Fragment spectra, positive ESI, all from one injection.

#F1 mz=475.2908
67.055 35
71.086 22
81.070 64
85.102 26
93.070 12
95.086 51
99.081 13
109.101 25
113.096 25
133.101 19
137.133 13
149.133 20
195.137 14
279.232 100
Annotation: Formula candidates: C24H43O9+ (score 0.83, explains 96%). The first would be C24H42O9 as [M+H]+. Under C24H43O9+: assigned ions: 279.232 C18H31O2+, 195.137 C12H19O2+, 149.133 C11H17+, 137.133 C10H17+, 133.101 C10H13+, 113.096 C7H13O+, 109.101 C8H13+, 99.081 C6H11O+, 95.086 C7H11+, 93.070 C7H9+, 85.102 C6H13+, 81.070 C6H9+, 71.086 C5H11+, 67.055 C5H7+. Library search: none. Eluted at 441 s.

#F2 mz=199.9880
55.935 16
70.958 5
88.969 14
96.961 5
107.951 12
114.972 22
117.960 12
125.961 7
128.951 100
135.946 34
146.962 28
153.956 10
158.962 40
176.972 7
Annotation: Likely inorganic or metal-containing ion. Eluted at 442 s.

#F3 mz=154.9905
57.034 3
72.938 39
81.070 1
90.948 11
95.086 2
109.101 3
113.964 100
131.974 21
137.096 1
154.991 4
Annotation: Likely inorganic or metal-containing ion. Eluted at 443 s.

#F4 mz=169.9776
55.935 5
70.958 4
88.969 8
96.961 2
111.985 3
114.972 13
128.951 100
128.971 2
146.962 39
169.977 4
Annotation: Likely inorganic or metal-containing ion. Eluted at 447 s.

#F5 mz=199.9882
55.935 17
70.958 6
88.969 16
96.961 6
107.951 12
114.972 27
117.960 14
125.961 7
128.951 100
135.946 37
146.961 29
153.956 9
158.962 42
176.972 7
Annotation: Likely inorganic or metal-containing ion. Eluted at 447 s.

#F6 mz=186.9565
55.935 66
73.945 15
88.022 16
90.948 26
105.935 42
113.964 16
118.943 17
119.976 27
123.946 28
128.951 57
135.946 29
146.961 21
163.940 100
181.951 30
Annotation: Likely inorganic or metal-containing ion. Eluted at 448 s.

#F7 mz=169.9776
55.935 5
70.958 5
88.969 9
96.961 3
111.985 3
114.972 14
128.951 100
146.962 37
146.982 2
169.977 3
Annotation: Likely inorganic or metal-containing ion. Eluted at 452 s.

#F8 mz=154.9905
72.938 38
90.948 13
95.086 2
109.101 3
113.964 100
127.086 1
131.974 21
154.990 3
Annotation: Likely inorganic or metal-containing ion. Eluted at 454 s.

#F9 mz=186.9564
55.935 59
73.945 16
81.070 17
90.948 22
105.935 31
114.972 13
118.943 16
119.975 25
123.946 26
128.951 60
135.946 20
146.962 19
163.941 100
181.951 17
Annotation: Likely inorganic or metal-containing ion. Eluted at 456 s.

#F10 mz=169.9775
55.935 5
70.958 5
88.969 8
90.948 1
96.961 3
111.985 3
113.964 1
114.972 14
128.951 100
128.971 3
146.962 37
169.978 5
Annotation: Likely inorganic or metal-containing ion. Eluted at 457 s.

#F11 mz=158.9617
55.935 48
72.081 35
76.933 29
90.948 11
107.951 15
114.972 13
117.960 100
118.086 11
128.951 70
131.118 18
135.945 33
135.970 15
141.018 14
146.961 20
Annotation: Likely inorganic or metal-containing ion. Eluted at 457 s.

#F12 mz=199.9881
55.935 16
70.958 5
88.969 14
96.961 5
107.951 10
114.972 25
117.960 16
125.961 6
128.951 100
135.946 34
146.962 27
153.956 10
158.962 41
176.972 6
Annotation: Likely inorganic or metal-containing ion. Eluted at 458 s.

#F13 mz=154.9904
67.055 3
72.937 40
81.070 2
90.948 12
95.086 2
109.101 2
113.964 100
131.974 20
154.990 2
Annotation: Likely inorganic or metal-containing ion. Eluted at 459 s.

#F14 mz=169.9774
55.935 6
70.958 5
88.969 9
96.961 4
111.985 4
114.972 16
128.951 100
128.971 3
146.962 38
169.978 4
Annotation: Likely inorganic or metal-containing ion. Eluted at 462 s.

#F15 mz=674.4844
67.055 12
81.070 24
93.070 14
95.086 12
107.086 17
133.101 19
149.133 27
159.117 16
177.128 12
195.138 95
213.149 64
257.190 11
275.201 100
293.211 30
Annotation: Likely formula C36H64O10 ([M+NH4]+, ion C36H68NO10+). Eluted at 465 s.
Peak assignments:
- 67.055 C5H7+
- 81.070 C6H9+
- 93.070 C7H9+
- 95.086 C7H11+
- 107.086 C8H11+
- 133.101 C10H13+
- 149.133 C11H17+
- 159.117 C12H15+
- 177.128 C12H17O+
- 195.138 C12H19O2+
- 213.149 C12H21O3+
- 257.190 C18H25O+
- 275.201 C18H27O2+
- 293.211 C18H29O3+

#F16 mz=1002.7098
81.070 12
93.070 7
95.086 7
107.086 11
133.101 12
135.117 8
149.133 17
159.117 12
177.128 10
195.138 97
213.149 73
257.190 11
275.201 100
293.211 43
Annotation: Fragments with one fitting formula: 159.117 C12H15+, 149.133 C11H17+, 135.117 C10H15+, 133.101 C10H13+, 107.086 C8H11+, 95.086 C7H11+, 93.070 C7H9+, 81.070 C6H9+. Formula: undetermined. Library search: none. Eluted at 466 s.

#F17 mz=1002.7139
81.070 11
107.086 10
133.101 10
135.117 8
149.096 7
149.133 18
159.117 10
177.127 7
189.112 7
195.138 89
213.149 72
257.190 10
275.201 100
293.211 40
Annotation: Fragments with one fitting formula: 159.117 C12H15+, 149.133 C11H17+, 149.096 C10H13O+, 135.117 C10H15+, 133.101 C10H13+, 107.086 C8H11+, 81.070 C6H9+. Formula: undetermined. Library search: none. Eluted at 467 s.

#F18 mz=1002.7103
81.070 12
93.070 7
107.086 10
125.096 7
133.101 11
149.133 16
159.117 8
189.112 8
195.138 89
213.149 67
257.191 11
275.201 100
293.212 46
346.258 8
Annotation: Fragments with one fitting formula: 159.117 C12H15+, 149.133 C11H17+, 133.101 C10H13+, 125.096 C8H13O+, 107.086 C8H11+, 93.070 C7H9+, 81.070 C6H9+. Formula: undetermined. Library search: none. Eluted at 468 s.

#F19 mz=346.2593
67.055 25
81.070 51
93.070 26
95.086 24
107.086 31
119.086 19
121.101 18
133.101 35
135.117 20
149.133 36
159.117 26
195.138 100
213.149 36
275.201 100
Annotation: Likely formula C18H32O5 ([M+NH4]+, ion C18H36NO5+). Likely class: Fatty Acyls. Eluted at 472 s.
Peak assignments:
- 67.055 C5H7+
- 81.070 C6H9+
- 93.070 C7H9+
- 95.086 C7H11+
- 107.086 C8H11+
- 119.086 C9H11+
- 121.101 C9H13+
- 133.101 C10H13+
- 135.117 C10H15+
- 149.133 C11H17+
- 159.117 C12H15+
- 213.149 C12H21O3+
- 275.201 C18H27O2+

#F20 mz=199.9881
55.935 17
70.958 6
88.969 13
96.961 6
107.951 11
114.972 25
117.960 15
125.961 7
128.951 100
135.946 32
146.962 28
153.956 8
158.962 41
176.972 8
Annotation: Likely inorganic or metal-containing ion. Eluted at 475 s.

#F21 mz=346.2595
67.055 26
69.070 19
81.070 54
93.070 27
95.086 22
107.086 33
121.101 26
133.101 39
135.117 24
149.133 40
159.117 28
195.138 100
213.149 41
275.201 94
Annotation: Likely formula C18H32O5 ([M+NH4]+, ion C18H36NO5+). Eluted at 477 s.
Peak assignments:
- 67.055 C5H7+
- 69.070 C5H9+
- 81.070 C6H9+
- 93.070 C7H9+
- 95.086 C7H11+
- 107.086 C8H11+
- 121.101 C9H13+
- 133.101 C10H13+
- 135.117 C10H15+
- 149.133 C11H17+
- 159.117 C12H15+
- 213.149 C12H21O3+
- 275.201 C18H27O2+

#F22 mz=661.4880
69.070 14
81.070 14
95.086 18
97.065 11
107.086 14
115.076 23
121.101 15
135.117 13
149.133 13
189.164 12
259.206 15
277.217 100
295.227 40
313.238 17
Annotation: Best ion formula, uncertain: C36H69O10+. Eluted at 479 s.
Peak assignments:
- 69.070 C5H9+
- 81.070 C6H9+
- 95.086 C7H11+
- 97.065 C6H9O+
- 107.086 C8H11+
- 115.076 C6H11O2+
- 121.101 C9H13+
- 135.117 C10H15+
- 149.133 C11H17+
- 189.164 C14H21+
- 259.206 C18H27O+
- 277.217 C18H29O2+
- 295.227 C18H31O3+
- 313.238 C18H33O4+

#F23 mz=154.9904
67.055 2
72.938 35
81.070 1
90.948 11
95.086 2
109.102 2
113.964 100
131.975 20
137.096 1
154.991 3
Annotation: Likely inorganic or metal-containing ion. Eluted at 480 s.

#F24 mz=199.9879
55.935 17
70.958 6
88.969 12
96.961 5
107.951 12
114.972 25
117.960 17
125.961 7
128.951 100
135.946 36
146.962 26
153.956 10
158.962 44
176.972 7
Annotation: Likely inorganic or metal-containing ion. Eluted at 481 s.

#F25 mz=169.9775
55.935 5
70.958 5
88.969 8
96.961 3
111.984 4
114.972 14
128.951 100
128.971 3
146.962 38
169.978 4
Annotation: Likely inorganic or metal-containing ion. Eluted at 483 s.

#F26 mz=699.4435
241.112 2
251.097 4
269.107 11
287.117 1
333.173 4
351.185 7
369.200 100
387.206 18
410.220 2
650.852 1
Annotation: Best ion formula, uncertain: C36H68KO10+. Another ion of the same compound would help confirm this. Eluted at 490 s.

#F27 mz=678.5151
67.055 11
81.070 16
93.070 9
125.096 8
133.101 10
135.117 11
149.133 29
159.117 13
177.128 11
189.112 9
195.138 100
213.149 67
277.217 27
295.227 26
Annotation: Likely formula C36H68O10 ([M+NH4]+, ion C36H72NO10+). Eluted at 490 s.
Peak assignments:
- 67.055 C5H7+
- 81.070 C6H9+
- 93.070 C7H9+
- 125.096 C8H13O+
- 133.101 C10H13+
- 135.117 C10H15+
- 149.133 C11H17+
- 159.117 C12H15+
- 177.128 C12H17O+
- 189.112 C9H17O4+
- 195.138 C12H19O2+
- 213.149 C12H21O3+
- 277.217 C18H29O2+
- 295.227 C18H31O3+

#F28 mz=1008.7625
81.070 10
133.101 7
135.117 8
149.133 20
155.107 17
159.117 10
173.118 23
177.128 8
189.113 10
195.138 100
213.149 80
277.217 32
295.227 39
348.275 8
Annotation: Fragments with one fitting formula: 173.118 C9H17O3+, 159.117 C12H15+, 155.107 C9H15O2+, 149.133 C11H17+, 135.117 C10H15+, 133.101 C10H13+, 81.070 C6H9+. Formula: undetermined. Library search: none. Eluted at 493 s.

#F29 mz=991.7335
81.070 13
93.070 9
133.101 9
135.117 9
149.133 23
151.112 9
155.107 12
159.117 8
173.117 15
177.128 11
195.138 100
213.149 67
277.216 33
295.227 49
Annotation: Fragments with one fitting formula: 173.117 C9H17O3+, 159.117 C12H15+, 155.107 C9H15O2+, 151.112 C10H15O+, 149.133 C11H17+, 135.117 C10H15+, 133.101 C10H13+, 93.070 C7H9+, 81.070 C6H9+. Formula: undetermined. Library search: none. Eluted at 494 s.

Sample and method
Acquired on: Q Exactive
Method: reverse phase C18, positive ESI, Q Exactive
Extract: methanol-water 1:1
Material: Lettuce
Data set: Burger ingredients common human diet
Repository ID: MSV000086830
